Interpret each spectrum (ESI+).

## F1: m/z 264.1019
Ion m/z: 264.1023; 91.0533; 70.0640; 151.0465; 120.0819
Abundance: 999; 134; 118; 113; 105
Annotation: Tentative composition C17H14NO2+. A better scan would help confirm this. tR 4.4 min.

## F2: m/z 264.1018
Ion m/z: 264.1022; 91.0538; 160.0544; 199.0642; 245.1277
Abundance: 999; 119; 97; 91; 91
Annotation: Tentative composition C17H14NO2+. A better scan would help confirm this. tR 4.4 min.

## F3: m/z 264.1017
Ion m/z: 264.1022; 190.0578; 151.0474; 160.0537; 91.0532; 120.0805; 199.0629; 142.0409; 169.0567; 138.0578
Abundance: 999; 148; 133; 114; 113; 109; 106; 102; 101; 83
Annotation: Tentative composition C17H14NO2+. A better scan would help confirm this. tR 4.4 min.

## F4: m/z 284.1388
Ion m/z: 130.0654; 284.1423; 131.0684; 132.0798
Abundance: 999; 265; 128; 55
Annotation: Likely cyclo(L-Trp-L-Pro), O=C1NC(Cc2c[nH]c3ccccc23)C(=O)N2CCCC12 or a close isomer (C16H17N3O2, [M+H]+). Estimated probability 0.79. tR 4.4 min.
Structure candidates for C16H17N3O2 [M+H]+, most likely first: cyclo(L-Trp-L-Pro), O=C1NC(Cc2c[nH]c3ccccc23)C(=O)N2CCCC12, p=79%; none of these, p=21%
Peaks: 130.0654 = C9H8N+; 132.0798 = C9H10N+; 284.1423 = C16H18N3O2+ precursor

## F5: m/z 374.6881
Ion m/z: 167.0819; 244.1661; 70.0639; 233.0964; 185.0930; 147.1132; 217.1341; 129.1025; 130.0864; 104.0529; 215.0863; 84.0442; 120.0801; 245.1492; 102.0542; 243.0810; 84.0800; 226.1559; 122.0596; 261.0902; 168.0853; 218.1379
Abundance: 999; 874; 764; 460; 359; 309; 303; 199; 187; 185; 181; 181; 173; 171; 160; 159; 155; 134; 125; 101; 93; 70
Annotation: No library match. No formula scored well. By mass alone: 130.0864 C6H12NO2+, 129.1025 C6H13N2O+, 122.0596 C7H8NO+, 84.0442 C4H6NO+. tR 4.5 min.

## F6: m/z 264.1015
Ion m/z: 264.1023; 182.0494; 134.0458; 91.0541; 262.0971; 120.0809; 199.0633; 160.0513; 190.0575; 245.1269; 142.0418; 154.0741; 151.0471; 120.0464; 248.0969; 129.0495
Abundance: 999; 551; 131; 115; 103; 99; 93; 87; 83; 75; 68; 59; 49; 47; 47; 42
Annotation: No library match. No formula scored well. By mass alone: 134.0458 C5H4N5+, 120.0809 C8H10N+, 91.0541 C7H7+. tR 4.6 min.

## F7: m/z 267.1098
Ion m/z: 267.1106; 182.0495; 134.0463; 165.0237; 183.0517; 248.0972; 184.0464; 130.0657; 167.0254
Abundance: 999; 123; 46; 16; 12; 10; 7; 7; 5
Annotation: Tentative composition C14H16N2NaO2+. Possibly formed in the source. tR 4.6 min.

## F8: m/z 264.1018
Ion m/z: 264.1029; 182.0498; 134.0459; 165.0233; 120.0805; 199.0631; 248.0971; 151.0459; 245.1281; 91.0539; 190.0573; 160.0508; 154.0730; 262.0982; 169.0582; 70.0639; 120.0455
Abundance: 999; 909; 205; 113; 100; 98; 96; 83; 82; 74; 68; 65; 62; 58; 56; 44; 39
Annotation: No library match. No formula scored well. By mass alone: 134.0459 C5H4N5+, 91.0539 C7H7+. tR 4.6 min.

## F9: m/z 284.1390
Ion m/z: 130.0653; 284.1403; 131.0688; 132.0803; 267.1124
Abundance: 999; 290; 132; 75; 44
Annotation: Likely cyclo(L-Trp-L-Pro), O=C1NC(Cc2c[nH]c3ccccc23)C(=O)N2CCCC12 or a close isomer (C16H17N3O2, [M+H]+). Estimated probability 0.79. tR 4.7 min.
Structure candidates for C16H17N3O2 [M+H]+, most likely first: cyclo(L-Trp-L-Pro), O=C1NC(Cc2c[nH]c3ccccc23)C(=O)N2CCCC12, p=79%; none of these, p=21%
Peaks: 130.0653 = C9H8N+; 132.0803 = C9H10N+; 267.1124 = C16H15N2O2+ loss of NH3; 284.1403 = C16H18N3O2+ precursor

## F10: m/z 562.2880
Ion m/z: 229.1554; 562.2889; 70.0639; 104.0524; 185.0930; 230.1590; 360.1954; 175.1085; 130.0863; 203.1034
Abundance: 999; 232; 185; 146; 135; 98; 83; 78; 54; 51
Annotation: Likely formula C24H43N5O8S ([M+H]+, ion C24H44N5O8S+). tR 4.7 min.

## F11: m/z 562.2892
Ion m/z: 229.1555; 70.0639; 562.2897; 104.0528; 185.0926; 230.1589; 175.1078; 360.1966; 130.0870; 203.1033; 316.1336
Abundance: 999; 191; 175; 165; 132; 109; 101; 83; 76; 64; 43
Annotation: Likely formula C24H43N5O8S ([M+H]+, ion C24H44N5O8S+). tR 4.7 min.

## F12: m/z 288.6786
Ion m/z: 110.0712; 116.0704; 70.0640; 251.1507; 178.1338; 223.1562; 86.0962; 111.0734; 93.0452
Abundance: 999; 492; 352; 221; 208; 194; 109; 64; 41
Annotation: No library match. No formula scored well. By mass alone: 86.0962 C5H12N+. tR 4.7 min.

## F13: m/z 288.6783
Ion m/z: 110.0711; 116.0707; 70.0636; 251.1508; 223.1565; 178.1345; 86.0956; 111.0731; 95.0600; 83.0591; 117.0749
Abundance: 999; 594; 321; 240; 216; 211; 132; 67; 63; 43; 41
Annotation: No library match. No formula scored well. tR 4.8 min.

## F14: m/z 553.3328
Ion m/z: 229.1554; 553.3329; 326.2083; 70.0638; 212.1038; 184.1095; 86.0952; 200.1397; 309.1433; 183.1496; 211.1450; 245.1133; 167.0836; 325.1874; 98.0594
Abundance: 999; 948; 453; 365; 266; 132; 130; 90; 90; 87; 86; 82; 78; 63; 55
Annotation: Likely formula C26H44N6O7 ([M+H]+, ion C26H45N6O7+). tR 4.8 min.

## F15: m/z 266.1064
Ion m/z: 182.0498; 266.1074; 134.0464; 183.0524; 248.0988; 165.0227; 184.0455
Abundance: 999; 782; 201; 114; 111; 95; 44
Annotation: Likely CSc1nc(NCC=C(C)CO)c2[nH]cnc2n1 (C11H15N5OS, [M+H]+). Likely class: Imidazopyrimidines. Estimated probability 0.73. tR 4.8 min.
Structure candidates for C11H15N5OS [M+H]+, most likely first: CSc1nc(NCC=C(C)CO)c2[nH]cnc2n1, p=73%; none of these, p=27%
Peaks: 134.0464 = C5H4N5+; 165.0227 = C6H5N4S+ from *c1nc(SC)nc2nc[nH]c12; 182.0498 = C6H8N5S+ from *Nc1nc(SC)nc2nc[nH]c12; 266.1074 = C11H16N5OS+ precursor

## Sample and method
Species: Burkholderia
MS platform: impact
Medium: LB
Extract: ethyl acetate
Time: 48 h
Strain: Burkholderia cenocepacia J2315
Study: Burkholderia trimethoprim LB
